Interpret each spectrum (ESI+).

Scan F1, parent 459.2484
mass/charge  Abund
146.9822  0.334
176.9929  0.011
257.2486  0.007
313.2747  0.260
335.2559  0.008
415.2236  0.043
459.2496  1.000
Tentatively C=COP(=O)(O)OCC(O)COC(=O)CCCCCCCCCCCCCCC or a related isomer (C21H41O7P, [M+Na]+). Likely class: Glycerophospholipids. It comes off at 7.6 min.
Chance of each structure for C21H41O7P [M+Na]+: C=COP(=O)(O)OCC(O)COC(=O)CCCCCCCCCCCCCCC, p=0.25 | CCCCCCCCCCCCCCCC(=O)OCC(O)COP1(=O)OCCO1 (in silico), p=0.10 | not listed, p=0.65
Peak formulas, by exact mass: 146.9822 C2H5NaO4P+ | 313.2747 C19H37O3+ | 459.2496 C21H41NaO7P+ (precursor)

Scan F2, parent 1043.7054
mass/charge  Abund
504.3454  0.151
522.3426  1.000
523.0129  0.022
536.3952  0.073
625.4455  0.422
Composition C52H105N2O14P2+; not identified further. This scan alone may not settle the call. Much of the strong signal is not assigned to this ion. It comes off at 7.8 min.

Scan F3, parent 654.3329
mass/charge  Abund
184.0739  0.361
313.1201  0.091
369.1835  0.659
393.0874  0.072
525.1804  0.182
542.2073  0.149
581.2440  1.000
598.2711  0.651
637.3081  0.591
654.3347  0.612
Ion formula probably C33H54NO8P2+. This scan alone may not settle the call. It comes off at 7.9 min.
Peak formulas, by exact mass: 184.0739 C5H15NO4P+ | 313.1201 C15H22O5P+ | 369.1835 C19H30O5P+ | 393.0874 C15H23O8P2+ | 525.1804 C25H35O8P2+ | 542.2073 C25H38NO8P2+ | 581.2440 C29H43O8P2+ | 598.2711 C29H46NO8P2+ | 637.3081 C33H51O8P2+ | 654.3347 C33H54NO8P2+ (precursor)

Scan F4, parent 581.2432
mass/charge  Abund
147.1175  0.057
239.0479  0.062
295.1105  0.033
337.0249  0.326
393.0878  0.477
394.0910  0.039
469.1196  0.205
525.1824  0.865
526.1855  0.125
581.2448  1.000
Mass differences fit C4H8 to 525.1824. By mass alone: 147.1175 C11H15+. It comes off at 7.9 min.

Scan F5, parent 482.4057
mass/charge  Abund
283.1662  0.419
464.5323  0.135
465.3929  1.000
Composition C25H56NO7+; not identified further. This scan alone may not settle the call. Much of the strong signal is not assigned to this ion. It comes off at 8.0 min.

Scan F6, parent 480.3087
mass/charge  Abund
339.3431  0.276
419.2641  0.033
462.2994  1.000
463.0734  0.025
A weak lead: LPE 18:1, C23H46NO7P, [M+H]+. This scan alone may not settle the call. It comes off at 8.0 min.
Peak formulas, by exact mass: 462.2994 C23H45NO6P+

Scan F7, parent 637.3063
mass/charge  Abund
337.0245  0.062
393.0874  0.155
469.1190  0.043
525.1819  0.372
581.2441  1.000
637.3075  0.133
Ion formula probably C33H51O8P2+. This ion alone may not settle the call. It comes off at 8.0 min.
Peak formulas, by exact mass: 337.0245 C11H15O8P2+ | 393.0874 C15H23O8P2+ | 469.1190 C21H27O8P2+ | 525.1819 C25H35O8P2+ | 581.2441 C29H43O8P2+ | 637.3075 C33H51O8P2+ (precursor)

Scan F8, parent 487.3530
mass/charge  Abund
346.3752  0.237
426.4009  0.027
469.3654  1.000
Ion formula probably C29H47N2O4+. This scan alone may not settle the call. Much of the strong signal is not assigned to this ion. It comes off at 8.1 min.

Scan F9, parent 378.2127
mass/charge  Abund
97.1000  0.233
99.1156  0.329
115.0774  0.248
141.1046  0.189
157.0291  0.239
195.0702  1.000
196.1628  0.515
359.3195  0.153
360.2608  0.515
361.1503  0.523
Ion formula probably C17H32NO8+. This scan alone may not settle the call. Much of the strong signal is not assigned to this ion. It comes off at 8.1 min.

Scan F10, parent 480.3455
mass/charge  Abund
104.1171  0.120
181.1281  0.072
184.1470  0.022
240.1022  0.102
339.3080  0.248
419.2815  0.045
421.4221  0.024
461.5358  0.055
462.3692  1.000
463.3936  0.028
Ion formula probably C24H51NO6P+. This scan alone may not settle the call. It comes off at 8.1 min.

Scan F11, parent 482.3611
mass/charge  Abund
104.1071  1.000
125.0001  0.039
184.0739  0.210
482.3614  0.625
Probably LPC O-16:0, C24H52NO6P, as [M+H]+. It comes off at 8.2 min.
Peak formulas, by exact mass: 104.1071 C5H14NO+ | 184.0739 C5H15NO4P+ | 482.3614 C24H53NO6P+ (precursor)

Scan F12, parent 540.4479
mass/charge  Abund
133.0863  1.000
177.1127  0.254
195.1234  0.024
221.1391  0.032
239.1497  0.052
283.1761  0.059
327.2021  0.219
Tentatively CCCCCCCCCCCCCCOCCOCCOCCOCCOCCOCCOCCO or a related isomer (C28H58O8, [M+NH4]+). Likely class: Organooxygen compounds. It comes off at 8.3 min.
Chance of each structure for C28H58O8 [M+NH4]+: CCCCCCCCCCCCCCOCCOCCOCCOCCOCCOCCOCCO, p=0.51 | CCCCCCCCCCCCC(C)OCCOCCOCCOCCOCCOCCOCCO (in silico), p=0.03 | not listed, p=0.46
Peak formulas, by exact mass: 239.1497 C10H23O6+ | 283.1761 C12H27O7+ | 327.2021 C14H31O8+

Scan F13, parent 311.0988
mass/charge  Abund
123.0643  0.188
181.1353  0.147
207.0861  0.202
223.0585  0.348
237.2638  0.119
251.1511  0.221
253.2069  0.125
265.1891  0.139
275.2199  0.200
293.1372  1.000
Reads as siloxane background ion. This scan alone may not settle the call. It comes off at 8.4 min.

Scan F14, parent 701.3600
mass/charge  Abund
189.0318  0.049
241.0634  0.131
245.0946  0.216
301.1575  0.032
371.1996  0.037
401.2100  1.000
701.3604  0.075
Ion formula probably C35H59O10P2+. It comes off at 8.5 min.
Peak formulas, by exact mass: 189.0318 C7H10O4P+ | 241.0634 C11H14O4P+ | 245.0946 C11H18O4P+ | 401.2100 C20H34O6P+ | 701.3604 C35H59O10P2+ (precursor)

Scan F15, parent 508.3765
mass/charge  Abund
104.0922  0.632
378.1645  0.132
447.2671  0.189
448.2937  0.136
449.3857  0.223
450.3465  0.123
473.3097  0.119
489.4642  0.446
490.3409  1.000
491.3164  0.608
Ion formula probably C26H55NO6P+. This scan alone may not settle the call. It comes off at 8.6 min.

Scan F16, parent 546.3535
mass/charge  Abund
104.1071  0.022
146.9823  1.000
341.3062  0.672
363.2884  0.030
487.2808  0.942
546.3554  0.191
Probably LPC 18:0, C26H54NO7P, as [M+Na]+. It comes off at 8.8 min.
Peak formulas, by exact mass: 146.9823 C2H5NaO4P+ | 341.3062 C21H41O3+ | 487.2808 C23H45NaO7P+ | 546.3554 C26H54NNaO7P+ (precursor)

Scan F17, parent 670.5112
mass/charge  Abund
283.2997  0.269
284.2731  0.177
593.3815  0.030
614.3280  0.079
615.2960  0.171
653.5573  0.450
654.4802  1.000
Composition C34H72NO11+; not identified further. This scan alone may not settle the call. It comes off at 8.9 min.
Peak formulas, by exact mass: 283.2997 C19H39O+ | 654.4802 C33H68NO11+

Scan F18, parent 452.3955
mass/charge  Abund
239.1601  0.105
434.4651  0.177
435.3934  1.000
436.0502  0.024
Ion formula probably C24H54NO6+. This scan alone may not settle the call. It comes off at 8.9 min.

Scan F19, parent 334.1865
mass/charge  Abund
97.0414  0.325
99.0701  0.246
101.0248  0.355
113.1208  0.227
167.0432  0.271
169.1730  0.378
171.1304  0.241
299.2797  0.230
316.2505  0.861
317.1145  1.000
Unassigned. It comes off at 9.0 min.

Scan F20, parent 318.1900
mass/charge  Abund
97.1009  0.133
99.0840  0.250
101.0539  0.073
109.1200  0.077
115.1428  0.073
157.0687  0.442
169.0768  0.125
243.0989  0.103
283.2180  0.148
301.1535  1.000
Composition C15H28NO6+; not identified further. This scan alone may not settle the call. It comes off at 9.0 min.

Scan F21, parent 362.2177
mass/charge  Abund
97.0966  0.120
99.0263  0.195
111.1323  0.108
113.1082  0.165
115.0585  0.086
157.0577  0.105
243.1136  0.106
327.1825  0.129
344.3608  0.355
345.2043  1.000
Composition C17H32NO7+; not identified further. This scan alone may not settle the call. It comes off at 9.1 min.

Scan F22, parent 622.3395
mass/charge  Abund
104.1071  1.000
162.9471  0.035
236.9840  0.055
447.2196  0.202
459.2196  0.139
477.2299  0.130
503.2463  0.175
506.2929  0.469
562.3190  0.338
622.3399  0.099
Mass differences fit C2H4O2 to 562.3190. By mass alone: 104.1071 C5H14NO+. Commonly read as 104.1071 (choline), though other structures fit. It comes off at 9.2 min.

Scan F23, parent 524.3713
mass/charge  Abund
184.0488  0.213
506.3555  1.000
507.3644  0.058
Composition C26H55NO7P+; not identified further. This scan alone may not settle the call. It comes off at 9.4 min.

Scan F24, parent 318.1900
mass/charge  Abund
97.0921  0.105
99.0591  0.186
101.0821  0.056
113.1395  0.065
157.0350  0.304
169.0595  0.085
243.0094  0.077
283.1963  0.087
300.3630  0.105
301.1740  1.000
Composition C15H28NO6+; not identified further. This scan alone may not settle the call. Much of the strong signal is not assigned to this ion. It comes off at 9.5 min.

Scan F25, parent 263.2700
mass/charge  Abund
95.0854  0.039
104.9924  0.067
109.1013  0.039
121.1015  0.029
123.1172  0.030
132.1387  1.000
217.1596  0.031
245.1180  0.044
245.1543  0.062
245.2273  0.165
Ion formula probably C14H35N2O2+. It comes off at 9.5 min.
Peak formulas, by exact mass: 132.1387 C7H18NO+

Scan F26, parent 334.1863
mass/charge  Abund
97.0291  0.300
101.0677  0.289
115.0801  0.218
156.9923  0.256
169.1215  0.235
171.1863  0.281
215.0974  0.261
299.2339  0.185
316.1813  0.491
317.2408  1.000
By mass alone: 171.1863 C10H23N2+, 97.0291 C5H5O2+. It comes off at 9.6 min.

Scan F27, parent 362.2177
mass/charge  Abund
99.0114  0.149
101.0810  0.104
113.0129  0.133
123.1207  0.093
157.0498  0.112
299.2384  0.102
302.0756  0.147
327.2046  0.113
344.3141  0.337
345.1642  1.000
Composition C17H32NO7+; not identified further. This scan alone may not settle the call. It comes off at 9.6 min.

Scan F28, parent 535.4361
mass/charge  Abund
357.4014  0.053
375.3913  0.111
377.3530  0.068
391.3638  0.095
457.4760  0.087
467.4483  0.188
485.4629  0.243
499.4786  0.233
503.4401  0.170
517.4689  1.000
Ion formula probably C33H59O5+. This scan alone may not settle the call. Much of the strong signal is not assigned to this ion. It comes off at 9.7 min.

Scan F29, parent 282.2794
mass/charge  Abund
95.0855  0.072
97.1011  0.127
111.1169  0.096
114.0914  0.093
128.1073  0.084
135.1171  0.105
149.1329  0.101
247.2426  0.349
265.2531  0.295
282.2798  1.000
A weak lead: FA 18:1 amide, C18H35NO, [M+H]+. It comes off at 9.7 min.
Peak formulas, by exact mass: 95.0855 C7H11+ | 97.1011 C7H13+ | 111.1169 C8H15+ | 114.0914 C6H12NO+ | 128.1073 C7H14NO+ | 135.1171 C10H15+ | 149.1329 C11H17+ | 247.2426 C18H31+ | 265.2531 C18H33O+ | 282.2798 C18H36NO+ (precursor)

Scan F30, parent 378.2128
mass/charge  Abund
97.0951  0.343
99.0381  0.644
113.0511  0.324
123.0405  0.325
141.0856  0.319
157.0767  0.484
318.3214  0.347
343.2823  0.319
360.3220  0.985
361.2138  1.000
Ion formula probably C17H32NO8+. This scan alone may not settle the call. Much of the strong signal is not assigned to this ion. It comes off at 9.7 min.

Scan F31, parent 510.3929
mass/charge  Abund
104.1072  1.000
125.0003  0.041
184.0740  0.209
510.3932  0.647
Probably LPC O-18:0, C26H56NO6P, as [M+H]+. It comes off at 10.1 min.
Peak formulas, by exact mass: 104.1072 C5H14NO+ | 125.0003 C2H6O4P+ | 184.0740 C5H15NO4P+ | 510.3932 C26H57NO6P+ (precursor)

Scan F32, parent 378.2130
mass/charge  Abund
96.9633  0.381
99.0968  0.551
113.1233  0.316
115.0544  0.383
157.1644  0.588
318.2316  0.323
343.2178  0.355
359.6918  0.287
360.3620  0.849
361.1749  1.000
Ion formula probably C17H32NO8+. This scan alone may not settle the call. It comes off at 10.1 min.

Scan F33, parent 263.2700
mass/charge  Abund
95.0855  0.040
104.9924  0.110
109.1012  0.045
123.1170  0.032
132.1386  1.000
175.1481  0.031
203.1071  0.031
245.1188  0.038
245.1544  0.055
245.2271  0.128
Ion formula probably C14H35N2O2+. It comes off at 10.2 min.
Peak formulas, by exact mass: 109.1012 C8H13+ | 132.1386 C7H18NO+

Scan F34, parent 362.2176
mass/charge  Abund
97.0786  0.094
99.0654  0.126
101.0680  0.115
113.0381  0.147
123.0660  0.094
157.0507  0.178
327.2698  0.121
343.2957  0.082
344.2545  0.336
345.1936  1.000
Composition C17H32NO7+; not identified further. This scan alone may not settle the call. It comes off at 10.2 min.

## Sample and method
Instrument: LTQ Velos ETD
Sample: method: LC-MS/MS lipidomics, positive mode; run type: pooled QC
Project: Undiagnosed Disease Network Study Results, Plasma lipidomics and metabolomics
